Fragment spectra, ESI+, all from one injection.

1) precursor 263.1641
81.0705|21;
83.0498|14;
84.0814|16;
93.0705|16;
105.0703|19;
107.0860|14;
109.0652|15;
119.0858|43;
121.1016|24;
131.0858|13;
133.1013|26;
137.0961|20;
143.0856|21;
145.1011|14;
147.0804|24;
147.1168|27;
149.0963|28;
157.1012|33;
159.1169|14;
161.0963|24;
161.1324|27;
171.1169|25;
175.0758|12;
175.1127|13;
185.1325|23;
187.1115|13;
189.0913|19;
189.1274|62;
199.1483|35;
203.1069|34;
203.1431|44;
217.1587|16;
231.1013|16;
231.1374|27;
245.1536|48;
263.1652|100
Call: Mass differences fit H2O to 245.1536, CH2O2 to 217.1587, C2H4O2 to 203.1431, CH2O2 + H2O to 199.1483. By mass alone: 171.1169 C13H15+, 161.1324 C12H17+, 159.1169 C12H15+, 157.1012 C12H13+, 149.0963 C10H13O+, 147.1168 C11H15+, 145.1011 C11H13+, 143.0856 C11H11+, 133.1013 C10H13+, 131.0858 C10H11+, 121.1016 C9H13+, 119.0858 C9H11+, 109.0652 C7H9O+, 107.0860 C8H11+, 105.0703 C8H9+, 93.0705 C7H9+, 84.0814 C5H10N+, 83.0498 C5H7O+, 81.0705 C6H9+. Often a marker: 84.0814 (lysine or pipecolate immonium); isomers are possible. Observed at 553 s.

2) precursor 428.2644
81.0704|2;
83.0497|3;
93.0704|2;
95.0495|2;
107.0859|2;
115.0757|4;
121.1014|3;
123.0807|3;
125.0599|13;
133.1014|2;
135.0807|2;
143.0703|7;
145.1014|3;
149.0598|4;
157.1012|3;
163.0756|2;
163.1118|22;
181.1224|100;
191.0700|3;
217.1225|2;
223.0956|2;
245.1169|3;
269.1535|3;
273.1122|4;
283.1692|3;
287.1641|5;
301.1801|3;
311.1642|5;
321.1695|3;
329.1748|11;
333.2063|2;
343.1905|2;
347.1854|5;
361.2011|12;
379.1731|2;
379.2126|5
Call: Likely formula C22H34O7 ([M+NH4]+, ion C22H38NO7+). Observed at 555 s.
Peak formulas, by exact mass: 115.0757: C6H11O2+ | 125.0599: C7H9O2+ | 143.0703: C7H11O3+ | 163.1118: C11H15O+ | 181.1224: C11H17O2+ | 311.1642: C20H23O3+ | 329.1748: C20H25O4+ (loss of C2H13NO3) | 347.1854: C20H27O5+ (loss of C2H11NO2) | 361.2011: C21H29O5+ (loss of CH9NO2) | 379.2126: C21H31O6+ (loss of CH7NO)

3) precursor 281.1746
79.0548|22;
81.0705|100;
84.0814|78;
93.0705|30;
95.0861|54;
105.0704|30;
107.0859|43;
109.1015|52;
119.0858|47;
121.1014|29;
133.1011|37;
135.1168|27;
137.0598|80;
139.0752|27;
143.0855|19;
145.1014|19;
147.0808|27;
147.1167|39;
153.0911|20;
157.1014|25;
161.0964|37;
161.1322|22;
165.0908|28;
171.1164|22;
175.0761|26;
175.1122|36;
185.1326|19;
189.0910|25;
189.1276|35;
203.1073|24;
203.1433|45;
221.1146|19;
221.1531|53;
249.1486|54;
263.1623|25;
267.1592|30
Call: Mass differences fit CH4O to 249.1486, C6H10O4 to 135.1168. By mass alone: 147.1167 C11H15+, 145.1014 C11H13+, 135.1168 C10H15+, 133.1011 C10H13+, 121.1014 C9H13+, 119.0858 C9H11+, 109.1015 C8H13+, 107.0859 C8H11+, 105.0704 C8H9+, 95.0861 C7H11+, 93.0705 C7H9+, 84.0814 C5H10N+, 81.0705 C6H9+, 79.0548 C6H7+. Often a marker: 84.0814 (lysine or pipecolate immonium); isomers are possible. Observed at 555 s.

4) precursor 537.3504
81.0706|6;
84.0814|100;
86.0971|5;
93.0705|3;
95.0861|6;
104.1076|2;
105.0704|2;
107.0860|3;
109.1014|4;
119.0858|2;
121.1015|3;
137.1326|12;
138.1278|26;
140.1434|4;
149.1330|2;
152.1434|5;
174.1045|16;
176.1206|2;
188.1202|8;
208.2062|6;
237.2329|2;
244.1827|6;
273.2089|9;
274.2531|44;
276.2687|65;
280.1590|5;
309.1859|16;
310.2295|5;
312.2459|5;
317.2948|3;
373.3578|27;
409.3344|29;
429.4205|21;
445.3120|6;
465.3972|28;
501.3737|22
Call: By mass alone: 138.1278 C9H16N+, 137.1326 C10H17+, 95.0861 C7H11+, 84.0814 C5H10N+, 81.0706 C6H9+. Often a marker: 84.0814 (lysine or pipecolate immonium); isomers are possible. Observed at 555 s.

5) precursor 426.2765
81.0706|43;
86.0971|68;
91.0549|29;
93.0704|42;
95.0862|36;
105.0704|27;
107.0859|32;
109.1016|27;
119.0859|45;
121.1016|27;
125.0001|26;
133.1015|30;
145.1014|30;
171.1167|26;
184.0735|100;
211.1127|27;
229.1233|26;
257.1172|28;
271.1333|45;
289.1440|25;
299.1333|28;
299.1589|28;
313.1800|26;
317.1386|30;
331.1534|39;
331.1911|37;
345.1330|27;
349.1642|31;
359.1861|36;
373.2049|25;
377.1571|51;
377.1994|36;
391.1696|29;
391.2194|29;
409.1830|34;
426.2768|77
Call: By mass alone: 171.1167 C13H15+, 145.1014 C11H13+, 133.1015 C10H13+, 121.1016 C9H13+, 119.0859 C9H11+, 109.1016 C8H13+, 107.0859 C8H11+, 105.0704 C8H9+, 95.0862 C7H11+, 93.0704 C7H9+, 91.0549 C7H7+, 86.0971 C5H12N+, 81.0706 C6H9+. Often a marker: 91.0549 (benzyl or tropylium); isomers are possible. Observed at 556 s.

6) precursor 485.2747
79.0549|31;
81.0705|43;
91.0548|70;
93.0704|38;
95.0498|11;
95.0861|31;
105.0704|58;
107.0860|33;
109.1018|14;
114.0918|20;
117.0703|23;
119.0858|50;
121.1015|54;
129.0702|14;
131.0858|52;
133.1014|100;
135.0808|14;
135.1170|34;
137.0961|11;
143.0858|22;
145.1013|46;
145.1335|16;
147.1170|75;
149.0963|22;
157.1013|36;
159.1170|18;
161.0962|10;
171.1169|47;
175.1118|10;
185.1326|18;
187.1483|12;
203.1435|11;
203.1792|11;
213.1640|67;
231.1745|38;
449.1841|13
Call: A weak lead: MGMG 16:4, C25H40O9, [M+H]+. Observed at 559 s.
Peak formulas, by exact mass: 79.0549: C6H7+ | 81.0705: C6H9+ | 91.0548: C7H7+ | 93.0704: C7H9+ | 95.0498: C6H7O+ | 95.0861: C7H11+ | 105.0704: C8H9+ | 107.0860: C8H11+ | 109.1018: C8H13+ | 117.0703: C9H9+ | 119.0858: C9H11+ | 121.1015: C9H13+ | 129.0702: C10H9+ | 131.0858: C10H11+ | 133.1014: C10H13+ | 135.0808: C9H11O+ | 135.1170: C10H15+ | 137.0961: C9H13O+ | 143.0858: C11H11+ | 145.1013: C11H13+ | 147.1170: C11H15+ | 149.0963: C10H13O+ | 157.1013: C12H13+ | 159.1170: C12H15+ | 161.0962: C11H13O+ | 171.1169: C13H15+ | 175.1118: C12H15O+ | 185.1326: C14H17+ | 187.1483: C14H19+ | 203.1435: C14H19O+ | 203.1792: C15H23+ | 213.1640: C16H21+ | 231.1745: C16H23O+

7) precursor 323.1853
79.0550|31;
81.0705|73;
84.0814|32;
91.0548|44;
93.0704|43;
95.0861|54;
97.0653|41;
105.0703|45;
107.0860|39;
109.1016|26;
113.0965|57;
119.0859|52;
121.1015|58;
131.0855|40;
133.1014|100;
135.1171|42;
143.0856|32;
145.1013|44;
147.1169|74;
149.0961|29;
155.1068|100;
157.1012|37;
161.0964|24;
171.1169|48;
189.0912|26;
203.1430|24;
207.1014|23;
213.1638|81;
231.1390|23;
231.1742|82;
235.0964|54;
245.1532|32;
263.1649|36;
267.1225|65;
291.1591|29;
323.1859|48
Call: Mass differences fit CH4O to 291.1591, C4H8 to 267.1225, C2H4O2 to 263.1649. By mass alone: 171.1169 C13H15+, 157.1012 C12H13+, 147.1169 C11H15+, 145.1013 C11H13+, 143.0856 C11H11+, 135.1171 C10H15+, 133.1014 C10H13+, 131.0855 C10H11+, 121.1015 C9H13+, 119.0859 C9H11+, 113.0965 C7H13O+, 109.1016 C8H13+, 107.0860 C8H11+, 105.0703 C8H9+, 97.0653 C6H9O+, 95.0861 C7H11+, 93.0704 C7H9+, 91.0548 C7H7+, 84.0814 C5H10N+, 81.0705 C6H9+, 79.0550 C6H7+. Often a marker: 91.0548 (benzyl or tropylium), 84.0814 (lysine or pipecolate immonium); isomers are possible. Observed at 561 s.

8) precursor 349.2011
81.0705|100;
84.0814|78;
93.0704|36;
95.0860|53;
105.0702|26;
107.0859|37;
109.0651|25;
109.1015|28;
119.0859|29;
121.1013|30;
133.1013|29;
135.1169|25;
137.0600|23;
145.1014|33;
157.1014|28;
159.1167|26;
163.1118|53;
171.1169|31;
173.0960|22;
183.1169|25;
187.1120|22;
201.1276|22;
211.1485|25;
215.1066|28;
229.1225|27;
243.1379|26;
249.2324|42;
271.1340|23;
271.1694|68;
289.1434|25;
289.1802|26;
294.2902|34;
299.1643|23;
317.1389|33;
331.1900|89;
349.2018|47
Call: Mass differences fit C2H4O2 to 289.1802. By mass alone: 171.1169 C13H15+, 159.1167 C12H15+, 157.1014 C12H13+, 145.1014 C11H13+, 135.1169 C10H15+, 133.1013 C10H13+, 121.1013 C9H13+, 119.0859 C9H11+, 109.1015 C8H13+, 109.0651 C7H9O+, 107.0859 C8H11+, 105.0702 C8H9+, 95.0860 C7H11+, 93.0704 C7H9+, 84.0814 C5H10N+, 81.0705 C6H9+. Often a marker: 84.0814 (lysine or pipecolate immonium); isomers are possible. Observed at 563 s.

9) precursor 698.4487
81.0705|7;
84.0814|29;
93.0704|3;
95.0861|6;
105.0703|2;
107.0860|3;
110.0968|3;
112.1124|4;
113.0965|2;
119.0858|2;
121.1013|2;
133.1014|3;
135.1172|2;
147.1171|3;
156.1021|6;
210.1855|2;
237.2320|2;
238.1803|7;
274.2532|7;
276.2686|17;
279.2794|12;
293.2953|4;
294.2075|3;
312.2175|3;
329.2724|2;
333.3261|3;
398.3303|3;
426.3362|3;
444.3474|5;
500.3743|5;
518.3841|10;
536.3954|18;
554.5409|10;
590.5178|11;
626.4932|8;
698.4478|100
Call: Ion formula probably C37H64NO11+. A better scan would help confirm this. Observed at 564 s.
Peak formulas, by exact mass: 81.0705: C6H9+ | 84.0814: C5H10N+ | 93.0704: C7H9+ | 95.0861: C7H11+ | 105.0703: C8H9+ | 107.0860: C8H11+ | 110.0968: C7H12N+ | 112.1124: C7H14N+ | 113.0965: C7H13O+ | 119.0858: C9H11+ | 121.1013: C9H13+ | 133.1014: C10H13+ | 135.1172: C10H15+ | 147.1171: C11H15+ | 156.1021: C8H14NO2+ | 210.1855: C13H24NO+ | 238.1803: C14H24NO2+ | 274.2532: C19H32N+ | 276.2686: C19H34N+ | 294.2075: C17H28NO3+ | 312.2175: C17H30NO4+ | 426.3362: C28H44NO2+ | 444.3474: C28H46NO3+ | 500.3743: C31H50NO4+ | 518.3841: C31H52NO5+ | 536.3954: C31H54NO6+ | 698.4478: C37H64NO11+ precursor

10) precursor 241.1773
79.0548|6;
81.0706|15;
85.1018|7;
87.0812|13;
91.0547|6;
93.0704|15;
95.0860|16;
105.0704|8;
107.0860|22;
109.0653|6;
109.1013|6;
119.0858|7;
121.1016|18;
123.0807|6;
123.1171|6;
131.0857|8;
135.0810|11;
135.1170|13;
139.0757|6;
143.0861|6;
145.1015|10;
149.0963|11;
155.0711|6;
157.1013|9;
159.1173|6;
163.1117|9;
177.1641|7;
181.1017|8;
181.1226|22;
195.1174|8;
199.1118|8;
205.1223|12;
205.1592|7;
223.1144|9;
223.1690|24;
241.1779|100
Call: The ion is C12H26NaO3+. Another ion of the same compound would help confirm this. Observed at 566 s.

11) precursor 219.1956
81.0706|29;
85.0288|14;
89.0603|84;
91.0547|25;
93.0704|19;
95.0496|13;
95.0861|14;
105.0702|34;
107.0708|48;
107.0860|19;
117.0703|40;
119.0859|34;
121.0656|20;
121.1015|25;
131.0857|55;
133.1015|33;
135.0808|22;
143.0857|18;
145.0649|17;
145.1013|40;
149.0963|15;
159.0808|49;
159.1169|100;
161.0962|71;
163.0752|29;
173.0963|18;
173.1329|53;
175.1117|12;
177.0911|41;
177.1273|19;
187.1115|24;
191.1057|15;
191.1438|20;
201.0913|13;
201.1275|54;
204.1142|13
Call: The ion is C12H27O3+. A better scan would help confirm this. Observed at 567 s.

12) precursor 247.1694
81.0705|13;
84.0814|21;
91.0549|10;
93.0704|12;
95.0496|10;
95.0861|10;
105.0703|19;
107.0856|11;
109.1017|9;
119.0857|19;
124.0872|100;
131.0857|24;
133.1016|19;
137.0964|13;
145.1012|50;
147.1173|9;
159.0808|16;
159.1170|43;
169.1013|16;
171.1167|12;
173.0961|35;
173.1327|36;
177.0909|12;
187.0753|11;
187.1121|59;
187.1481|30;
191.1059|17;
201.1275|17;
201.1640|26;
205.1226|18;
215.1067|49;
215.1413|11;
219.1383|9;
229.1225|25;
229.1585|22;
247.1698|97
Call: Possibly a dimer of the ion at 124.0872. Mass differences fit H2O to 229.1585, C3H6 to 205.1226, CH2O2 to 201.1640, C2H4O2 to 187.1481. By mass alone: 173.1327 C13H17+, 171.1167 C13H15+, 159.1170 C12H15+, 147.1173 C11H15+, 145.1012 C11H13+, 137.0964 C9H13O+, 133.1016 C10H13+, 131.0857 C10H11+, 119.0857 C9H11+, 109.1017 C8H13+, 107.0856 C8H11+, 105.0703 C8H9+, 95.0861 C7H11+, 95.0496 C6H7O+, 93.0704 C7H9+, 91.0549 C7H7+, 84.0814 C5H10N+, 81.0705 C6H9+. Often a marker: 84.0814 (lysine or pipecolate immonium); isomers are possible. Observed at 568 s.

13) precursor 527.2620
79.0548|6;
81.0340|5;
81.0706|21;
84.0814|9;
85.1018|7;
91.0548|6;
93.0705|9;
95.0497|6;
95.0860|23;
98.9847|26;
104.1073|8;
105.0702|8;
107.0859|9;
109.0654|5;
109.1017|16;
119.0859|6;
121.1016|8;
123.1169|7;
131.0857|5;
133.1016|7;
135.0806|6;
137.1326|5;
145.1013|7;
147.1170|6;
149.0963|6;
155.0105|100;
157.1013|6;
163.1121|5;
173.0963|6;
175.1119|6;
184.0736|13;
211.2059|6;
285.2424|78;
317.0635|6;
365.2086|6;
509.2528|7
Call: Probably LPI 14:0, C23H45O12P, as [M+H-H2O]+. Observed at 569 s.
Peak formulas, by exact mass: 79.0548: C6H7+ | 81.0340: C5H5O+ | 81.0706: C6H9+ | 85.1018: C6H13+ | 91.0548: C7H7+ | 93.0705: C7H9+ | 95.0497: C6H7O+ | 95.0860: C7H11+ | 98.9847: H4O4P+ | 105.0702: C8H9+ | 107.0859: C8H11+ | 109.0654: C7H9O+ | 109.1017: C8H13+ | 119.0859: C9H11+ | 121.1016: C9H13+ | 123.1169: C9H15+ | 131.0857: C10H11+ | 133.1016: C10H13+ | 135.0806: C9H11O+ | 137.1326: C10H17+ | 145.1013: C11H13+ | 147.1170: C11H15+ | 149.0963: C10H13O+ | 155.0105: C3H8O5P+ | 157.1013: C12H13+ | 163.1121: C11H15O+ | 173.0963: C12H13O+ | 175.1119: C12H15O+ | 184.0736: C9H12O4+• | 211.2059: C14H27O+ | 285.2424: C17H33O3+ | 317.0635: C9H18O10P+ | 365.2086: C17H34O6P+ | 509.2528: C23H42O10P+ (loss of H2O)

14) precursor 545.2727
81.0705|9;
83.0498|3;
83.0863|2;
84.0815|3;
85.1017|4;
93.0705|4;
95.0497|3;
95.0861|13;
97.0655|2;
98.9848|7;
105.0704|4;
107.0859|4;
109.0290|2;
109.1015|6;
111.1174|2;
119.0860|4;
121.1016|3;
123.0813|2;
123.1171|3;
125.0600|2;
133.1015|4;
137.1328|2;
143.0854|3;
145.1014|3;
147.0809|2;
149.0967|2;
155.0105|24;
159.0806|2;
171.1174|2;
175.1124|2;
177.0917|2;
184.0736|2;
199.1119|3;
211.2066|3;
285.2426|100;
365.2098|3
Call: Ion formula probably C23H46O12P+. Another ion of the same compound would help confirm this. Observed at 569 s.
Peak formulas, by exact mass: 81.0705: C6H9+ | 85.1017: C6H13+ | 95.0861: C7H11+ | 98.9848: H4O4P+ | 107.0859: C8H11+ | 109.1015: C8H13+ | 155.0105: C3H8O5P+ | 285.2426: C17H33O3+

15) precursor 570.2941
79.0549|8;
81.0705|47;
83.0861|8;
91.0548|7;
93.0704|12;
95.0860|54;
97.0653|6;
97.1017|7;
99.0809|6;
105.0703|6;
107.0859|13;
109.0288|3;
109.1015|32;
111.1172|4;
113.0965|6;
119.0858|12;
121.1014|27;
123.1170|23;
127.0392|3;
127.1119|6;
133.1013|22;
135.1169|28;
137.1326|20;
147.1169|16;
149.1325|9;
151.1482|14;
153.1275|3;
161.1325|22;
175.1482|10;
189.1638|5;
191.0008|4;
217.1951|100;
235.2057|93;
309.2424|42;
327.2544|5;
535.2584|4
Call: Likely formula C25H44O11S ([M+NH4]+, ion C25H48NO11S+). Observed at 569 s.
Peak formulas, by exact mass: 79.0549: C6H7+ | 81.0705: C6H9+ | 83.0861: C6H11+ | 91.0548: C7H7+ | 93.0704: C7H9+ | 95.0860: C7H11+ | 97.0653: C6H9O+ | 97.1017: C7H13+ | 99.0809: C6H11O+ | 105.0703: C8H9+ | 107.0859: C8H11+ | 109.1015: C8H13+ | 113.0965: C7H13O+ | 119.0858: C9H11+ | 121.1014: C9H13+ | 123.1170: C9H15+ | 127.1119: C8H15O+ | 133.1013: C10H13+ | 135.1169: C10H15+ | 137.1326: C10H17+ | 147.1169: C11H15+ | 149.1325: C11H17+ | 151.1482: C11H19+ | 161.1325: C12H17+ | 175.1482: C13H19+ | 189.1638: C14H21+ | 191.0008: C6H7O5S+ | 217.1951: C16H25+ | 235.2057: C16H27O+ | 309.2424: C19H33O3+ | 327.2544: C19H35O4+

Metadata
Source given for the study: environmental samples
MS platform: Q Exactive
Preparation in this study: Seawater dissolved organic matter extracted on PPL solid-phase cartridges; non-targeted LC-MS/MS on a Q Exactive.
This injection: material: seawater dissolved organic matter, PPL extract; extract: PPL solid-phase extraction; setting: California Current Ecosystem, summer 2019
Study: Marine Environmental Metabolomics CCE 2019
